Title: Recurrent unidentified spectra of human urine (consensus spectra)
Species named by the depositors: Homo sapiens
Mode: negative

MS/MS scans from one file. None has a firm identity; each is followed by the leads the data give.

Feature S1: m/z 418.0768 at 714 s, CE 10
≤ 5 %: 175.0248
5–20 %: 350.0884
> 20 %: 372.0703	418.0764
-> Precursor loses CH2O2 to 372.0703. Tentative formulas, best first: C12H21NO13P-, score 0.62; C19H16NO10-, score 0.11; C20H17FNO6S-, score 0.09.

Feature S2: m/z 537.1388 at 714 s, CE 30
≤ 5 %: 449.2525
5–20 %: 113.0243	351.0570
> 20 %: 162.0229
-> By mass alone: 113.0243 C5H5O3-. Tentative formulas, best first: C23H25N2O13-, score 0.13.

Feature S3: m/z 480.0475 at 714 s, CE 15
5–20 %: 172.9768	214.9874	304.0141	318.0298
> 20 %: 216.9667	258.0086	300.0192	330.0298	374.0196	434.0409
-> Best ion formula, uncertain: C16H18NO14S-.
Annotated peaks: 172.9768 C2H5O7S-; 214.9874 C4H7O8S-; 216.9667 C3H5O9S-; 304.0141 C10H10NO8S- loss of C6H8O6; 374.0196 C13H12NO10S- loss of C3H6O4; 434.0409 C15H16NO12S- loss of CH2O2

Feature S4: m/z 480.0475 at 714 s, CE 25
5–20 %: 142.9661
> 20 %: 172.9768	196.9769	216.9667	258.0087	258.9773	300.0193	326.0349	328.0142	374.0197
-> Best ion formula, uncertain: C16H18NO14S-.
Annotated peaks: 142.9661 CH3O6S-; 172.9768 C2H5O7S-; 196.9769 C4H5O7S-; 216.9667 C3H5O9S-; 258.9773 C5H7O10S-; 374.0197 C13H12NO10S- loss of C3H6O4

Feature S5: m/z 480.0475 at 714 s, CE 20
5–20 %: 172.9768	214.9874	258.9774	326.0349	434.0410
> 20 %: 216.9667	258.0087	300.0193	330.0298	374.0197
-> Best ion formula, uncertain: C16H18NO14S-.
Annotated peaks: 172.9768 C2H5O7S-; 214.9874 C4H7O8S-; 216.9667 C3H5O9S-; 258.9774 C5H7O10S-; 374.0197 C13H12NO10S- loss of C3H6O4; 434.0410 C15H16NO12S- loss of CH2O2

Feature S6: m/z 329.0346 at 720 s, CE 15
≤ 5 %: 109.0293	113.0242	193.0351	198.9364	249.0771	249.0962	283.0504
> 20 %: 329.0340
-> Ion C13H13O8S-, likely [M-H]- of C13H14O8S; structure open. This scan alone may not settle the call.
Annotated peaks: 109.0293 C6H5O2-; 113.0242 C5H5O3-; 193.0351 C6H9O7- loss of C7H4OS; 249.0771 C13H13O5- loss of SO3; 329.0340 precursor

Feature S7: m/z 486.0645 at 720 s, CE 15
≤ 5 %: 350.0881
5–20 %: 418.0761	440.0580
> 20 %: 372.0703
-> Precursor loses CH2O2 to 440.0580. Tentative formulas, best first: C17H16N3O14-, score 0.23; C18H20N3O9S2-, score 0.15; C20H21ClNO9S-, score 0.10.

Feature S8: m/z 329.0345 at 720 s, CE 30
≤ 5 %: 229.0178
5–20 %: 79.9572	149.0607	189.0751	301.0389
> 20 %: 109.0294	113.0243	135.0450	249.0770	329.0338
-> Ion C13H13O8S-, likely [M-H]- of C13H14O8S; structure open.
Annotated peaks: 109.0294 C6H5O2-; 113.0243 C5H5O3-; 135.0450 C8H7O2- loss of C5H6O6S; 149.0607 C9H9O2- loss of C4H4O6S; 229.0178 C9H9O5S- loss of C4H4O3; 249.0770 C13H13O5- loss of SO3; 301.0389 C12H13O7S- loss of CO; 329.0338 precursor

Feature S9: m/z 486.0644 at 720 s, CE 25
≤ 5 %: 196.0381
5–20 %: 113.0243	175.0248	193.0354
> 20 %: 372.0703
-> By mass alone: 113.0243 C5H5O3-. Tentative formulas, best first: C18H20N3O9S2-, score 0.09.

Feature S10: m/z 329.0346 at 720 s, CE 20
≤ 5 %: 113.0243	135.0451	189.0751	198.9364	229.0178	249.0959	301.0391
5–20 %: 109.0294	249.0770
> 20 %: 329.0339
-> Ion C13H13O8S-, likely [M-H]- of C13H14O8S; structure open.
Annotated peaks: 109.0294 C6H5O2-; 113.0243 C5H5O3-; 135.0451 C8H7O2- loss of C5H6O6S; 229.0178 C9H9O5S- loss of C4H4O3; 249.0770 C13H13O5- loss of SO3; 301.0391 C12H13O7S- loss of CO; 329.0339 precursor

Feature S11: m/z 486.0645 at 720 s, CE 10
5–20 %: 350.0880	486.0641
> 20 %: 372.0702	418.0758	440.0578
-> Precursor loses CH2O2 to 440.0578. Tentative formulas, best first: C17H16N3O14-, score 0.24; C18H20N3O9S2-, score 0.14; C15H21NO15P-, score 0.11.

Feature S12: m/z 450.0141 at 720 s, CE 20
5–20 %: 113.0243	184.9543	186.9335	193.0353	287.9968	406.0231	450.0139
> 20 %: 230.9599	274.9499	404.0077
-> Reads as inorganic or metal-containing ion. This scan alone may not settle the call.

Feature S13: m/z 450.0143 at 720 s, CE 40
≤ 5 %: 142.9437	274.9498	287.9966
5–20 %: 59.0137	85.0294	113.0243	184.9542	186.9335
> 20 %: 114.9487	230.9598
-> Reads as inorganic or metal-containing ion.

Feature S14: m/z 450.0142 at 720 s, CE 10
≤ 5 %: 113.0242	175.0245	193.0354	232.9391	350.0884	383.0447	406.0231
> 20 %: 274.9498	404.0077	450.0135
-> Reads as inorganic or metal-containing ion. This scan alone may not settle the call.

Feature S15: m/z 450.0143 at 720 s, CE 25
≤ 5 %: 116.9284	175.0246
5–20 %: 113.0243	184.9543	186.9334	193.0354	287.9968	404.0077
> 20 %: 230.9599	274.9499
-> Reads as inorganic or metal-containing ion. This scan alone may not settle the call.

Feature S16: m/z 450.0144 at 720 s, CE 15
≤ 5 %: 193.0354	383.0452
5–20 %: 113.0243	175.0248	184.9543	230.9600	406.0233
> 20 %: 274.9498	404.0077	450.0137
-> Reads as inorganic or metal-containing ion. This scan alone may not settle the call.

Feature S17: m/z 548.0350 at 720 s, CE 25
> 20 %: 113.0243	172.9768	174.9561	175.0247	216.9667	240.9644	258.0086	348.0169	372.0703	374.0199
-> By mass alone: 113.0243 C5H5O3-.

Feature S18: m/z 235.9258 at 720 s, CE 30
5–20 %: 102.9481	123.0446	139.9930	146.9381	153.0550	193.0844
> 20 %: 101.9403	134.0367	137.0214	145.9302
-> Reads as inorganic or metal-containing ion. This scan alone may not settle the call.

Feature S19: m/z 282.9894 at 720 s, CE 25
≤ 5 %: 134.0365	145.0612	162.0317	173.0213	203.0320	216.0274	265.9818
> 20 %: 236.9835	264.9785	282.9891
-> Precursor loses H2O to 264.9785, CH2O2 to 236.9835.

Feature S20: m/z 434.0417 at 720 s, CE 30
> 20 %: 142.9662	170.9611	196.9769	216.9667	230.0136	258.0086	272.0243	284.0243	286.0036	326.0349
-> Precursor loses C6H8O6 to 258.0086. Tentative formulas, best first: C17H18Cl2NO8-, score 0.25.

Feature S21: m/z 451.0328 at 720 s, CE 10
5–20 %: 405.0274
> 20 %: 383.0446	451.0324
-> Precursor loses CH2O2 to 405.0274. Tentative formulas, best first: C16H17Cl2N2O9-, score 0.21; C19H15O11S-, score 0.19.

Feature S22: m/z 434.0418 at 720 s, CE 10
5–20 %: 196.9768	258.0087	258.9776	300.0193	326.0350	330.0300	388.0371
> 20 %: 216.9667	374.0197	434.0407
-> Precursor loses CH2O2 to 388.0371, C2H4O2 to 374.0197, C6H8O6 to 258.0087. Tentative formulas, best first: C12H20NO12S2-, score 0.37; C15H16NO12S-, score 0.27.

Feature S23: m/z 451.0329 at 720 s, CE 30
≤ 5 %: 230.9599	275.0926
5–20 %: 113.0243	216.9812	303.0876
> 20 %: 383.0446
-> By mass alone: 113.0243 C5H5O3-. Tentative formulas, best first: C11H19N2O13S2-, score 0.29.

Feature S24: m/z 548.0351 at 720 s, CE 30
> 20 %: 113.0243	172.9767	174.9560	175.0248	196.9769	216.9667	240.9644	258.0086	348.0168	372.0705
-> By mass alone: 113.0243 C5H5O3-.

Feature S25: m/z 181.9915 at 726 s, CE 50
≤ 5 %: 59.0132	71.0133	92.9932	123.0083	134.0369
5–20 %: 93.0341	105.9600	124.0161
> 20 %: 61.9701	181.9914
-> Likely Saccharin, O=C1NS(=O)(=O)c2ccccc21 (C7H5NO3S, [M-H]-).
Candidates for C7H5NO3S [M-H]-, with the chance of each: 0.81 Saccharin, O=C1NS(=O)(=O)c2ccccc21; 0.04 O=C1NS(=O)Oc2ccccc21; 0.15 not listed
Annotated peaks: 105.9600 CNO3S- loss of C6H4; 124.0161 C6H4O3-•; 181.9914 precursor

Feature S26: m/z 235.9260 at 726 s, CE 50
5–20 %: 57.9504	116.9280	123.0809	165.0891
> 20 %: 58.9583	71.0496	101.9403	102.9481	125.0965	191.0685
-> Reads as inorganic or metal-containing ion.

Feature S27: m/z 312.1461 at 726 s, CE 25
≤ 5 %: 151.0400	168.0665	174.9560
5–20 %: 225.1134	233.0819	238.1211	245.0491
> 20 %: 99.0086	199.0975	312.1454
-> Tentative formulas, best first: C15H22NO6-, score 0.86. The first would be C15H23NO6 as [M-H]-. If C15H22NO6-: peaks explained: 233.0819 C13H13O4-, 225.1134 C12H17O4-, 199.0975 C10H15O4-, 168.0665 C8H10NO3-, 151.0400 C8H7O3-, 99.0086 C4H3O3-.

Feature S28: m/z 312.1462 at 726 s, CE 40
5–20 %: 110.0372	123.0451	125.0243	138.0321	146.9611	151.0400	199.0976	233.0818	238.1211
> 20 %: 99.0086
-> Tentative formulas, best first: C15H22NO6-, score 0.65. The first would be C15H23NO6 as [M-H]-. If C15H22NO6-: fragment formulas: 233.0818 C13H13O4-, 199.0976 C10H15O4-, 151.0400 C8H7O3-, 125.0243 C6H5O3-, 123.0451 C7H7O2-, 99.0086 C4H3O3-.

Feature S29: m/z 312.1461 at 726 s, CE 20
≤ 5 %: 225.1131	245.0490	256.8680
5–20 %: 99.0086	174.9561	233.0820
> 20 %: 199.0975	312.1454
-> Tentative formulas, best first: C15H22NO6-, score 0.71. The first would be C15H23NO6 as [M-H]-. If C15H22NO6-: fragment formulas: 233.0820 C13H13O4-, 199.0975 C10H15O4-, 99.0086 C4H3O3-.

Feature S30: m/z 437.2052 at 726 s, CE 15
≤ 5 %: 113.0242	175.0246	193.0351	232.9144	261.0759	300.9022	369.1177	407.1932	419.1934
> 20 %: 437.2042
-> Precursor loses H2O to 419.1934, CH2O to 407.1932. Tentative formulas, best first: C20H29N4O7-, score 0.52. The first would be C20H30N4O7 as [M-H]-. If C20H29N4O7-: peaks explained: 419.1934 C20H27N4O6-, 407.1932 C19H27N4O6-, 261.0759 C14H13O5-, 193.0351 C6H9O7-, 175.0246 C6H7O6-, 113.0242 C5H5O3-.
